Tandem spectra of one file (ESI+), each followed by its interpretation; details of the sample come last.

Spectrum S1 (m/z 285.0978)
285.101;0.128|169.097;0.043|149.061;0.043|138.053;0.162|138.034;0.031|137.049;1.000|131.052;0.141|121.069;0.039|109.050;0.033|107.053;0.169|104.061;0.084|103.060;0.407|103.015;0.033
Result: Ion formula C14H13N4O3+; adduct and structure open. This scan alone may not settle the call. Some main peaks are unassigned, so the spectrum may be mixed. RT 2.8 min.

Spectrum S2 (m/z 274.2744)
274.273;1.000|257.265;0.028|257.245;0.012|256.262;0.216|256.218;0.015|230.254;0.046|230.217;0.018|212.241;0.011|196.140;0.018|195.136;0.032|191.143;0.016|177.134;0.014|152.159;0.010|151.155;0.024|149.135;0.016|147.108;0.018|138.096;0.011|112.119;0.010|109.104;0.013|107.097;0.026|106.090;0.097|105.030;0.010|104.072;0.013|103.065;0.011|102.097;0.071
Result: Tentative composition C16H36NO2+. RT 4.7 min.

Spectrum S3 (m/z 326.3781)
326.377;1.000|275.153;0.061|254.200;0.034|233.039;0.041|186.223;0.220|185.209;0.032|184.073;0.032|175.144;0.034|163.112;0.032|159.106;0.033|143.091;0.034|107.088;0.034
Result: [M]+ of C22H48N; a weak lead is Didecyl-dimethylammonium, CCCCCCCCCC[N+](C)(C)CCCCCCCCCC or something close to it. RT 6.3 min.

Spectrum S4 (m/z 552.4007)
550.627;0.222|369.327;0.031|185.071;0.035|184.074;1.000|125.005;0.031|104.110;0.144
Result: Likely formula C28H58NO7P ([M+H]+, ion C28H59NO7P+). Class: Glycerophospholipids. RT 6.6 min.

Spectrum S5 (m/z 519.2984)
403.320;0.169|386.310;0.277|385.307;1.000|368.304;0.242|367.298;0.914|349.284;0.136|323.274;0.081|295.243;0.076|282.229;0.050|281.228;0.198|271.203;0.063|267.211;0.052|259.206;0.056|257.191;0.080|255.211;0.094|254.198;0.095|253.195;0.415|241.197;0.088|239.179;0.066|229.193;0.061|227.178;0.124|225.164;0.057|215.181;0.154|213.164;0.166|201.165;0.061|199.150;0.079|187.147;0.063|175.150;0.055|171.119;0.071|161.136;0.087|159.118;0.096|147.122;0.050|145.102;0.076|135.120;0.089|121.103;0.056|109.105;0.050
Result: Ion formula C26H47O8S+; adduct and structure open. Some main peaks are unassigned, so the spectrum may be mixed. RT 4.6 min.

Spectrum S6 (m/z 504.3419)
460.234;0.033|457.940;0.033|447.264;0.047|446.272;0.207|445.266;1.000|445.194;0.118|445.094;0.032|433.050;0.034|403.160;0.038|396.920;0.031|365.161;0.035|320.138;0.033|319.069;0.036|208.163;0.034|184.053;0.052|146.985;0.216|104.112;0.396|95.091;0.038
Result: A weak lead: LPC O-16:0, C24H52NO6P, [M+Na]+. This scan alone may not settle the call. RT 6.1 min.
Peak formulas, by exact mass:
146.985 C4H4O4P+
445.266 C21H43NaO6P+ loss of C3H9N

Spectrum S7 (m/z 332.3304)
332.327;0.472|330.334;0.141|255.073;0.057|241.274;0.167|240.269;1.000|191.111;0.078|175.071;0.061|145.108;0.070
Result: [M]+ of C23H42N; a weak lead is Benzyl-dimethyl-tetradecylammonium, CCCCCCCCCCCCCC[N+](C)(C)Cc1ccccc1 or something close to it. Class: Benzene and substituted derivatives. RT 6.0 min.
Peak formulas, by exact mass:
240.269 C16H34N+ loss of C7H8
332.327 precursor
Possible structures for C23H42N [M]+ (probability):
Benzyl-dimethyl-tetradecylammonium, CCCCCCCCCCCCCC[N+](C)(C)Cc1ccccc1: 0.62
benzyl-dodecyl-diethylazanium, CCCCCCCCCCCC[N+](CC)(CC)Cc1ccccc1: 0.03
none of these: 0.35

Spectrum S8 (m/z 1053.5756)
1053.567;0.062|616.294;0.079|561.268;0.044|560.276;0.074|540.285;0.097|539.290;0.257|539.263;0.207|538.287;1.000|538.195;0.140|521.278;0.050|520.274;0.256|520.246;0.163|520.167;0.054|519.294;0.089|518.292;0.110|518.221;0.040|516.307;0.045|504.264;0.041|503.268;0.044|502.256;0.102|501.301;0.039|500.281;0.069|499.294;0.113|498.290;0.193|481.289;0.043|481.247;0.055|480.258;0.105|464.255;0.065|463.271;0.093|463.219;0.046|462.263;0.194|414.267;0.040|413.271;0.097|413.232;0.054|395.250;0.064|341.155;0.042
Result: Tentative composition C52H90N2NaO14S2+. Some main peaks are unassigned, so the spectrum may be mixed. RT 4.4 min.

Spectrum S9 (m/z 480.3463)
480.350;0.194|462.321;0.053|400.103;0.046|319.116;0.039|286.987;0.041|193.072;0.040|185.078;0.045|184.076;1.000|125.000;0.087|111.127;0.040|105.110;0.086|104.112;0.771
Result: Tentative composition C24H51NO6P+. This scan alone may not settle the call. RT 5.7 min.

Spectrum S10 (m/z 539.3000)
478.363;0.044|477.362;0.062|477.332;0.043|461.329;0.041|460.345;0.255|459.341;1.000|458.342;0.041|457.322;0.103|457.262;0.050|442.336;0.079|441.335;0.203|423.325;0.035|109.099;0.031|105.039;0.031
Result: Likely formula C27H48O7S ([M+Na]+, ion C27H48NaO7S+). Class: Steroids and steroid derivatives. This scan alone may not settle the call. RT 5.4 min.
Peak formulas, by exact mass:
441.335 C27H46NaO3+ loss of H2O4S
459.341 C27H48NaO4+ loss of SO3
Possible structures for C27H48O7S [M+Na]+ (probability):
CC(CO)CCCC(C)C1CCC2C3C(O)CC4C(O)C(OS(=O)(=O)O)CCC4(C)C3CCC12C: 0.06
CC(C)C(CCC(C)C1CC(O)C2C3CC(O)C4CC(O)CCC4(C)C3CCC12C)OS(=O)(=O)O: 0.06
none of these: 0.88

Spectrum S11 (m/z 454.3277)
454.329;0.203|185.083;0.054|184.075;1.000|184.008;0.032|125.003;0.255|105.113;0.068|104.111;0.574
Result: Ion formula C22H49NO6P+; adduct and structure open. RT 5.5 min.

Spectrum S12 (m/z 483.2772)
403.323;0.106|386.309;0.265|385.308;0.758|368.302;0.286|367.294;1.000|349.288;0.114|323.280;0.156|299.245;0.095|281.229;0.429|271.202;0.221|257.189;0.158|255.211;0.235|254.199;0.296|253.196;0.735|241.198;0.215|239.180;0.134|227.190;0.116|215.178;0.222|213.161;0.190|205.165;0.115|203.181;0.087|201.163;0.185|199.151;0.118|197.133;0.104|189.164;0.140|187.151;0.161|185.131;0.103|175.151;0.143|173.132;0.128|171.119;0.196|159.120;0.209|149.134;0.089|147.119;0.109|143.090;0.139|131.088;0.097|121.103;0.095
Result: Likely formula C26H46O8S ([M+H-2H2O]+, ion C26H43O6S+). Class: Steroids and steroid derivatives. RT 4.6 min.
Peak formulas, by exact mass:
131.088 C7H15S+
143.090 C8H15S+
147.119 C8H19S+
149.134 C11H17+
159.120 C9H19S+
171.119 C10H19S+
173.132 C13H17+
175.151 C10H23S+
185.131 C14H17+
187.151 C11H23S+
189.164 C14H21+
197.133 C15H17+
199.151 C12H23S+
201.163 C15H21+
215.178 C16H23+
241.198 C15H29S+
257.189 C18H25O+
323.280 C21H39S+
349.288 C23H41S+
385.308 C26H41O2+ loss of H2O4S
403.323 C26H43O3+ loss of SO3

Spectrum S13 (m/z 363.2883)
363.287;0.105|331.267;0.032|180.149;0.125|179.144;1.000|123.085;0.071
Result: [M+H]+ of C23H38O3; a weak lead is methyl 11-(3,4-dimethyl-5-pentylfuran-2-yl)undec-10-enoate, CCCCCc1oc(C=CCCCCCCCCC(=O)OC)c(C)c1C or something close to it. This scan alone may not settle the call. RT 7.3 min.
Peak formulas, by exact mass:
179.144 C12H19O+
363.287 precursor
Possible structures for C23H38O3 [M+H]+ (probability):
methyl 11-(3,4-dimethyl-5-pentylfuran-2-yl)undec-10-enoate, CCCCCc1oc(C=CCCCCCCCCC(=O)OC)c(C)c1C: 0.51
none of these: 0.49

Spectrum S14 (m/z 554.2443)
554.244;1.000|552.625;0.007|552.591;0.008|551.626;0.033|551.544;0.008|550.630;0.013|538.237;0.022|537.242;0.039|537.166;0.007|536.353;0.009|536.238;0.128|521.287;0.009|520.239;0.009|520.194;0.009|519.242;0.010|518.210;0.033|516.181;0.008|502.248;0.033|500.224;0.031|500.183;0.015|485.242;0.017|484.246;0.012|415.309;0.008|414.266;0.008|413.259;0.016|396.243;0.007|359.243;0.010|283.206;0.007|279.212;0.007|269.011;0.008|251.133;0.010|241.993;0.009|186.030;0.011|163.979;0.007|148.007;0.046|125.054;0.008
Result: Tentative composition C29H36N3O8+. This scan alone may not settle the call. RT 4.3 min.

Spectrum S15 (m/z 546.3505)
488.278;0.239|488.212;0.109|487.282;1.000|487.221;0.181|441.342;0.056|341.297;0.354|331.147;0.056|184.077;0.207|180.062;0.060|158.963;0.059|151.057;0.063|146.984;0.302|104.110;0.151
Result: A weak lead: LPC 18:0, C26H54NO7P, [M+Na]+. RT 6.4 min.
Peak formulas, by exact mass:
146.984 C4H4O4P+
487.282 C23H45NaO7P+ loss of C3H9N
488.278 C22H44NNaO7P+ loss of C4H10

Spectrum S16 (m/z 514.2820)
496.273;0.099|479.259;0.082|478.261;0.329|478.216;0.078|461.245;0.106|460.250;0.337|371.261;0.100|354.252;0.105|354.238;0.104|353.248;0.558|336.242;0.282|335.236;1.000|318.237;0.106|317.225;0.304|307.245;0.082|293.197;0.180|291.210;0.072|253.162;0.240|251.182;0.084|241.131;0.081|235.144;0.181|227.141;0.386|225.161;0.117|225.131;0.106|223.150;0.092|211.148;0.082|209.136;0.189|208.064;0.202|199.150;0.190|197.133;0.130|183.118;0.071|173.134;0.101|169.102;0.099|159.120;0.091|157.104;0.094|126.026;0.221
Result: Tentatively 7-oxo-taurodeoxycholate, CC(CCC(=O)NCCS(=O)(=O)O)C1CCC2C3C(=O)CC4CC(O)CCC4(C)C3CC(O)C12C (C26H43NO7S, [M+H]+). Class: Steroids and steroid derivatives. RT 4.0 min.
Peak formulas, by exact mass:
157.104 C9H17S+
159.120 C9H19S+
169.102 C13H13+
173.134 C10H21S+
183.118 C14H15+
197.133 C15H17+
199.150 C12H23S+
208.064 C7H14NO4S+
209.136 C13H21S+
211.148 C16H19+
225.161 C17H21+
227.141 C16H19O+
293.197 C14H29O6+
317.225 C24H29+
335.236 C24H31O+
460.250 C26H38NO4S+ loss of 3 H2O
478.261 C26H40NO5S+ loss of 2 H2O
496.273 C26H42NO6S+ loss of H2O
Possible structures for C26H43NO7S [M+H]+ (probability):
7-oxo-taurodeoxycholate, CC(CCC(=O)NCCS(=O)(=O)O)C1CCC2C3C(=O)CC4CC(O)CCC4(C)C3CC(O)C12C: 0.68
none of these: 0.32

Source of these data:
Source given for the study: animalia
Instrument: maXis
Preparation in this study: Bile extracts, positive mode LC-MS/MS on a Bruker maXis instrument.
Material: bile
Method: positive mode LC-MS/MS, maXis
Dataset: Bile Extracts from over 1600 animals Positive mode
